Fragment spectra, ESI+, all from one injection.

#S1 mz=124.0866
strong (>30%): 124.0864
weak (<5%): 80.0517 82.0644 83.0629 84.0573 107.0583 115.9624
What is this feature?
The ion is C6H10N3+. Retention time: 490 s.

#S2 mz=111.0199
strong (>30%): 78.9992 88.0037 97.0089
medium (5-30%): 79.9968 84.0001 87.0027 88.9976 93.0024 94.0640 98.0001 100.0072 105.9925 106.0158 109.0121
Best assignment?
Ion formula probably C2H8O3P+. A better scan would help confirm this. Much of the strong signal is not assigned to this ion. Retention time: 519 s.

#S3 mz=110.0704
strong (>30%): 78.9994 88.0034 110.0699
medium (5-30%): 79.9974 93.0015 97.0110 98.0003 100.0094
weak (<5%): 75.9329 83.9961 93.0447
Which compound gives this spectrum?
Ion formula probably C5H8N3+. A better scan would help confirm this. Retention time: 528 s.

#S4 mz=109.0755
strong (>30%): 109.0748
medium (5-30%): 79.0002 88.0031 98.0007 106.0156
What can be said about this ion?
Ion formula probably C6H9N2+. A better scan would help confirm this. Retention time: 557 s.

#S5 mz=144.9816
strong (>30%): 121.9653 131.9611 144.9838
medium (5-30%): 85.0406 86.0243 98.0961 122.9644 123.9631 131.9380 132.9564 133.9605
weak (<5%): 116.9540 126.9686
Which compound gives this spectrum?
Likely inorganic or metal-containing ion. Retention time: 557 s.

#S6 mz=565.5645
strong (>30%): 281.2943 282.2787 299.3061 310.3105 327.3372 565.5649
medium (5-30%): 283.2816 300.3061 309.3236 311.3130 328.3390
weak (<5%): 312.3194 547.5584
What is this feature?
[M+H]+ of C36H72N2O2; probably N-[2-(hexadecanoylamino)ethyl]octadecanamide, CCCCCCCCCCCCCCCCCC(=O)NCCNC(=O)CCCCCCCCCCCCCCC or a near isomer. Class: Fatty Acyls. Retention time: 573 s.
Ranked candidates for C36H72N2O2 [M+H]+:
N-[2-(hexadecanoylamino)ethyl]octadecanamide, CCCCCCCCCCCCCCCCCC(=O)NCCNC(=O)CCCCCCCCCCCCCCC: 0.73
something else: 0.27
Peaks:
m/z 565.5649 precursor
m/z 327.3372 C20H43N2O+
m/z 310.3105 C20H40NO+
m/z 309.3236 C20H41N2+
m/z 299.3061 C18H39N2O+
m/z 282.2787 C18H36NO+
m/z 281.2943 C18H37N2+

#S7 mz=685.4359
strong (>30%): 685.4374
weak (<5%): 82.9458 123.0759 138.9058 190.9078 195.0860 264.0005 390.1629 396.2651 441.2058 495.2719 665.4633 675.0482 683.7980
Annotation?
Ion formula probably C42H63NaO4P+. A better scan would help confirm this. Retention time: 574 s.

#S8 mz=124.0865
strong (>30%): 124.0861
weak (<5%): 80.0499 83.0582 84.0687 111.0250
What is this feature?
Ion formula probably C6H10N3+. Retention time: 575 s.

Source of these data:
Species named by the depositors: Homo sapiens
Acquired on: maXis
Preparation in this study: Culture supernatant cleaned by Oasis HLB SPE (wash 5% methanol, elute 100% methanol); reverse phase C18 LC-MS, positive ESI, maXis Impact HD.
Material: culture supernatant
Setting: aerobic
Strain: Lactobacillus iners LEAF 2053A-b
Method: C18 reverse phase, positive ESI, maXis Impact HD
Medium: reinforced clostridial medium
Extract: SPE, 100% methanol elution
Dataset: HMP cultures full set
